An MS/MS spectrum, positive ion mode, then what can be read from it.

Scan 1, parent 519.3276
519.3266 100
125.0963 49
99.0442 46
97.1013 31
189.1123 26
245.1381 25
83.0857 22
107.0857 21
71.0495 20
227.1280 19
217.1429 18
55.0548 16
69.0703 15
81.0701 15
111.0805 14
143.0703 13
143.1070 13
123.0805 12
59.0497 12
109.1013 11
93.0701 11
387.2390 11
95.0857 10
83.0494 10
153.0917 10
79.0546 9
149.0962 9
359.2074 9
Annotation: Tentative composition C25H47N2O9+. Another ion of the same compound would help confirm this. Estimated probability 0.57. RT 258 s.
Fragment ions: 55.0548 C4H7+; 59.0497 C3H7O+; 69.0703 C5H9+; 71.0495 C4H7O+; 79.0546 C6H7+; 81.0701 C6H9+; 83.0494 C5H7O+; 83.0857 C6H11+; 93.0701 C7H9+; 95.0857 C7H11+; 97.1013 C7H13+; 99.0442 C5H7O2+; 107.0857 C8H11+; 109.1013 C8H13+; 111.0805 C7H11O+; 143.0703 C7H11O3+; 143.1070 C8H15O2+; 149.0962 C10H13O+; 153.0917 C9H13O2+; 189.1123 C9H17O4+; 217.1429 C11H21O4+; 227.1280 C12H19O4+; 245.1381 C12H21O5+; 359.2074 C18H31O7+; 387.2390 C20H35O7+; 519.3266 precursor

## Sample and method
Sample origin: Homo sapiens
Instrument: Q Exactive
Material: vagina
Extract: ethanol-water (9:1)
Clinical group: healthy
Method: C18 positive ESI, Q Exactive
Project: Amerindians UrbanizationGradient
Accession: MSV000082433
